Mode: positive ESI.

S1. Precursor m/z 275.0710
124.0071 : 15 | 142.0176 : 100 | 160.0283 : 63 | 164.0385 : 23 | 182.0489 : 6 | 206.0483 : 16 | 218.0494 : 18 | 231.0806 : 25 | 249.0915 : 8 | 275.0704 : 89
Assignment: Probably not a sample metabolite as such: calcium adduct ion, CaC12H15N2O3+. tR 1.1 min.

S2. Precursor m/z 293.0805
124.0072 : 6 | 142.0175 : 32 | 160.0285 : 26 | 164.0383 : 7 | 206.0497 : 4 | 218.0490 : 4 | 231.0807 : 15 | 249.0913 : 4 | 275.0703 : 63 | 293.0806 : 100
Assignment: Probably not a sample metabolite as such: calcium adduct ion, CaC12H17N2O4+. tR 1.1 min.

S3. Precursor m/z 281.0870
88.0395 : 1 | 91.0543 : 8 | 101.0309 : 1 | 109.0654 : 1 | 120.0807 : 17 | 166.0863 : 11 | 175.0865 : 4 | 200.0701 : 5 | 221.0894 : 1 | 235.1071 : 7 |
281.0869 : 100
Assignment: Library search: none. Formula candidates: C11H13N4O5+ (score 0.12, explains 83%). By mass alone: 88.0395 C3H6NO2+. tR 1.2 min.

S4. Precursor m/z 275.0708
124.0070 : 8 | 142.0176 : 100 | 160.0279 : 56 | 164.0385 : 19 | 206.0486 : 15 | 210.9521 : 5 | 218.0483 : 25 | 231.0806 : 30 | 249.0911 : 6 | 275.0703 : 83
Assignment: Probably not a sample metabolite as such: calcium adduct ion, CaC12H15N2O3+. tR 1.3 min.

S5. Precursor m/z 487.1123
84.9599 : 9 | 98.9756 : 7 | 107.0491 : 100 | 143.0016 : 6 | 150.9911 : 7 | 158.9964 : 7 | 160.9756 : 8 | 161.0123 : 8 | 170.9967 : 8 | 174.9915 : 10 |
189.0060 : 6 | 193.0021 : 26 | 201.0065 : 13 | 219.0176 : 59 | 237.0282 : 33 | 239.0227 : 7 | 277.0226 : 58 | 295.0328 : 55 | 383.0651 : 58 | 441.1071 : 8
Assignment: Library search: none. Formula candidates: C18H23N4O10S+ (score 0.14, explains 97%). tR 1.4 min.

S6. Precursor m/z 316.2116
159.0654 : 25 <C7H11O4+> | 176.0914 : 19 <C7H14NO4+> | 216.1231 : 76 <C10H18NO4+> | 316.2119 : 100 <precursor>
Assignment: Tentatively COC(=O)CCC(=O)OCCN1C(C)(C)CC(O)CC1(C)C (C16H29NO5, [M+H]+). tR 1.5 min.
Chance of each structure for C16H29NO5 [M+H]+: 0.65 COC(=O)CCC(=O)OCCN1C(C)(C)CC(O)CC1(C)C; 0.06 C=C(CC(=O)OC)OOCCN1C(C)(C)CC(O)CC1(C)C; 0.03 COC(=O)CCC(=O)OCCN1C(C)(C)CCC(O)C1(C)C; 0.26 something else

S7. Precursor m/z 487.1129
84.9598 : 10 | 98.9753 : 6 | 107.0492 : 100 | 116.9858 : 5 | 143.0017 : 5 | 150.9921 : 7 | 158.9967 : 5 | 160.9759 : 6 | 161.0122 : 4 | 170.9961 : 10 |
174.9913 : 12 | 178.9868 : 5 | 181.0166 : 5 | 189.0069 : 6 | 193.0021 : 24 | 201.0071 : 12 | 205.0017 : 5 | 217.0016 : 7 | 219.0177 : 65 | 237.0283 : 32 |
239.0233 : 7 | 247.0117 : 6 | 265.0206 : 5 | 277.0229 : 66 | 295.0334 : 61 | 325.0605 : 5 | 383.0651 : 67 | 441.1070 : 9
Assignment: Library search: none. Formula candidates: C18H23N4O10S+ (score 0.28, explains 96%). tR 1.6 min.

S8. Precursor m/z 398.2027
81.0705 : 5 <C6H9+> | 85.0286 : 100 <C4H5O2+> | 97.0284 : 85 <C5H5O2+> | 109.0285 : 7 <C6H5O2+> | 111.0802 : 6 <C7H11O+> | 115.0389 : 46 <C5H7O3+> | 127.0385 : 65 <C6H7O3+> | 133.0496 : 55 <C5H9O4+> | 135.0807 : 6 <C9H11O+> | 145.0495 : 80 <C6H9O4+> |
163.0605 : 21 <C6H11O5+> | 195.1013 : 12 <C11H15O3+> | 224.8710 : 6 | 259.0815 : 10 | 369.8212 : 6
Assignment: Tentatively C=C(C)CCOC1OC(COC2OCC(O)C(O)C2O)C(O)C(O)C1O or a related isomer (C16H28O10, [M+NH4]+). Likely class: Fatty Acyls. tR 1.7 min.
Chance of each structure for C16H28O10 [M+NH4]+: 0.08 C=C(C)CCOC1OC(COC2OCC(O)C(O)C2O)C(O)C(O)C1O; 0.05 C=C(C)CCOC1OC(COC2OC(CO)C(O)C2O)C(O)C(O)C1O; 0.05 CCC=CCOC1OC(COC2OCC(O)C(O)C2O)C(O)C(O)C1O; 0.82 something else

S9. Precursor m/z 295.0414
88.0217 : 100 <C3H6NS+> | 122.0093 : 76 | 128.0343 : 9 <C5H6NO3+> | 156.0292 : 18 <C6H6NO4+> | 174.0398 : 36
Assignment: Ion formula probably C9H15N2O5S2+. This ion alone may not settle the call. tR 1.9 min.

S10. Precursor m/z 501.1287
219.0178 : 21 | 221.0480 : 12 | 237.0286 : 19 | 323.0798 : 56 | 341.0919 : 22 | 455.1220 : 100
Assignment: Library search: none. Formula candidates: C19H25N4O10S+ (score 0.22, explains 91%). Losses from the precursor: CH2O2 to 455.1220. tR 2.1 min.

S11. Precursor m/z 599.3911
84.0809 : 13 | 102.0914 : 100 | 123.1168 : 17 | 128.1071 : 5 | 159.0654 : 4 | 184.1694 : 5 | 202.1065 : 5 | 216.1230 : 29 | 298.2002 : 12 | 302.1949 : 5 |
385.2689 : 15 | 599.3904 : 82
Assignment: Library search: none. Formula candidates: C31H55N2O9+ (score 0.32, explains 89%). By mass alone: 123.1168 C9H15+, 84.0809 C5H10N+. tR 2.2 min.

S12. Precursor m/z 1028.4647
95.0857 : 6 <C7H11+> | 97.0648 : 17 <C6H9O+> | 111.0804 : 100 <C7H11O+> | 123.0803 : 23 <C8H11O+> | 130.0499 : 7 <C5H8NO3+> | 135.0801 : 7 <C9H11O+> | 137.0961 : 20 <C9H13O+> | 139.0754 : 23 <C8H11O2+> | 145.0608 : 31 <C5H9N2O3+> | 147.0805 : 7 <C10H11O+> |
159.1170 : 7 <C12H15+> | 161.0961 : 6 <C11H13O+> | 162.0219 : 16 <C5H8NO3S+> | 165.0907 : 26 <C10H13O2+> | 175.1119 : 9 <C12H15O+> | 177.0323 : 28 <C5H9N2O3S+> | 179.0496 : 16 | 187.1120 : 20 <C13H15O+> | 283.1692 : 6 | 295.2040 : 6 |
341.2102 : 9 | 369.2091 : 8 <C20H33O4S+> | 411.2171 : 6 | 463.2803 : 6 | 531.2590 : 9 | 643.3452 : 9 | 661.3557 : 9 | 1028.4612 : 9 <precursor>
Assignment: Ion formula probably C48H74N3O19S+. A better scan would help confirm this. tR 2.7 min.

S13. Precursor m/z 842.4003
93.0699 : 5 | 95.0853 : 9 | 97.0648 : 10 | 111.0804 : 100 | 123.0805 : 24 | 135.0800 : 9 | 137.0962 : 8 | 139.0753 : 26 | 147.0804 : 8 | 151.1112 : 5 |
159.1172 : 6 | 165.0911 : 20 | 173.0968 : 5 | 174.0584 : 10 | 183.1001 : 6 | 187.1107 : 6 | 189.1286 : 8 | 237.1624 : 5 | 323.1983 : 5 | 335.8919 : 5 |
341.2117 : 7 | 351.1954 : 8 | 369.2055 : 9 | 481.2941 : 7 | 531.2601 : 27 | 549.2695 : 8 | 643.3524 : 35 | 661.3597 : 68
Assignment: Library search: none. No confident formula. By mass alone: 159.1172 C12H15+, 95.0853 C7H11+, 93.0699 C7H9+. tR 2.7 min.

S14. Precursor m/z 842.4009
95.0855 : 10 <C7H11+> | 97.0648 : 11 <C6H9O+> | 111.0804 : 89 <C7H11O+> | 123.0804 : 19 <C8H11O+> | 135.0803 : 12 <C9H11O+> | 137.0961 : 13 <C9H13O+> | 139.0753 : 34 <C8H11O2+> | 145.1010 : 10 <C11H13+> | 147.1169 : 9 <C11H15+> | 159.1169 : 13 <C12H15+> |
165.0911 : 25 <C10H13O2+> | 174.0585 : 23 <C7H12NO2S+> | 175.1114 : 11 <C12H15O+> | 183.1168 : 13 <C14H15+> | 187.1120 : 12 <C13H15O+> | 189.1275 : 22 <C13H17O+> | 281.1902 : 10 <C20H25O+> | 283.1695 : 12 <C19H23O2+> | 323.2006 : 10 <C22H27O2+> | 325.1783 : 11 <C21H25O3+> |
341.2104 : 11 <C22H29O3+> | 369.2056 : 30 <C23H29O4+> | 387.2166 : 21 <C23H31O5+> | 481.2949 : 54 <C30H41O5+> | 499.3056 : 100 <C30H43O6+> | 602.3168 : 17 | 661.3585 : 12 | 680.3465 : 12 <C35H54NO10S+>
Assignment: Ion formula probably C41H64NO15S+. tR 3.0 min.

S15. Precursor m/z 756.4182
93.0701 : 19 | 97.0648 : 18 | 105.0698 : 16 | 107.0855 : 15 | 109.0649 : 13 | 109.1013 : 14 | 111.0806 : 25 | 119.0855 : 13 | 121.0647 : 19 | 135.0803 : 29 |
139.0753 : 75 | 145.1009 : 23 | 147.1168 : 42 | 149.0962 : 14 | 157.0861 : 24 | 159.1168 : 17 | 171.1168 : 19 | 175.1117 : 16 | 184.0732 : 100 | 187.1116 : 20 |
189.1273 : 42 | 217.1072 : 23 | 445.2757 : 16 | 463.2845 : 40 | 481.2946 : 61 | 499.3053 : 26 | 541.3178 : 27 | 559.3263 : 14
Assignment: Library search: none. No confident formula. By mass alone: 171.1168 C13H15+, 159.1168 C12H15+, 147.1168 C11H15+, 145.1009 C11H13+, 119.0855 C9H11+, 109.1013 C8H13+, 107.0855 C8H11+, 105.0698 C8H9+, 93.0701 C7H9+. tR 3.1 min.

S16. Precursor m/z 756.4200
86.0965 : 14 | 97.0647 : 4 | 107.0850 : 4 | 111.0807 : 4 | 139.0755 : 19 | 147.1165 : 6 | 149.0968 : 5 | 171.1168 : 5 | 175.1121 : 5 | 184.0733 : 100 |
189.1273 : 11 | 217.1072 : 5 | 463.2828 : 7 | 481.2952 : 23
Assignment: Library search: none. No confident formula. By mass alone: 147.1165 C11H15+, 86.0965 C5H12N+. tR 3.1 min.

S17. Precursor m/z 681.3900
95.0855 : 21 <C7H11+> | 107.0854 : 7 <C8H11+> | 109.0647 : 6 <C7H9O+> | 113.0961 : 100 <C7H13O+> | 121.1013 : 7 <C9H13+> | 123.0806 : 13 <C8H11O+> | 141.0909 : 8 <C8H13O2+> | 145.1014 : 6 <C11H13+> | 147.1169 : 8 <C11H15+> | 149.0962 : 9 <C10H13O+> |
163.1118 : 7 <C11H15O+> | 167.1069 : 22 <C10H15O2+> | 185.1175 : 5 <C10H17O3+> | 189.1276 : 12 <C13H17O+> | 241.1592 : 6 <C17H21O+> | 447.2856 : 6 | 465.3014 : 21 | 483.3114 : 51 <C30H43O5+> | 484.3113 : 6 | 501.3201 : 27 <C30H45O6+>
Assignment: Tentatively CC(C)(O)CCC(=O)C(C)(O)C1C(O)CC2(C)C3CC=C4C(CC(OC5OC(CO)C(O)C(O)C5O)C(=O)C4(C)C)C3(C)C(=O)CC12C or a related isomer (C36H56O12, [M+H]+). Likely class: Steroids and steroid derivatives. tR 3.2 min.

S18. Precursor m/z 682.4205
83.0856 : 45 <C6H11+> | 95.0853 : 11 <C7H11+> | 107.0852 : 13 <C8H11+> | 109.1011 : 36 <C8H13+> | 111.0805 : 10 <C7H11O+> | 121.1011 : 10 <C9H13+> | 135.0802 : 12 <C9H11O+> | 137.0957 : 18 <C9H13O+> | 145.1013 : 19 <C11H13+> | 147.1169 : 28 <C11H15+> |
149.0961 : 14 <C10H13O+> | 151.1119 : 20 <C10H15O+> | 159.1171 : 12 <C12H15+> | 171.1164 : 12 <C13H15+> | 175.1118 : 12 <C12H15O+> | 179.1061 : 9 <C11H15O2+> | 189.1275 : 38 <C13H17O+> | 223.1490 : 8 <C17H19+> | 267.1735 : 10 <C19H23O+> | 307.2052 : 22 <C22H27O+> |
325.2163 : 59 <C22H29O2+> | 339.2320 : 9 <C23H31O2+> | 343.2269 : 47 <C22H31O3+> | 349.2149 : 12 <C24H29O2+> | 367.2270 : 53 <C24H31O3+> | 385.2376 : 100 <C24H33O4+> | 403.2488 : 28 <C24H35O5+> | 467.3138 : 32
Assignment: C36H60NO11+; most likely C36H56O11 as [M+NH4]+. No structure assigned. A better scan would help confirm this. tR 3.4 min.

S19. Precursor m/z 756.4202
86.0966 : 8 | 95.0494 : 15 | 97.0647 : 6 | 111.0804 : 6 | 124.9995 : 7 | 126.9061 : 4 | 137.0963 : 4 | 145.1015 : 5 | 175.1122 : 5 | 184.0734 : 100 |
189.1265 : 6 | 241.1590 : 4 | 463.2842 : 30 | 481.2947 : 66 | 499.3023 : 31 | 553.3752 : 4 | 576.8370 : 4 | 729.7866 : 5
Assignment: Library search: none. No confident formula. By mass alone: 95.0494 C6H7O+, 86.0966 C5H12N+. tR 3.4 min.

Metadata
Source: Cucumis melo
MS platform: Q Exactive
Sample metadata: material: root, end section; time: 5 days; treatment: Bacillus velezensis FZB42
Title: bacterized roots
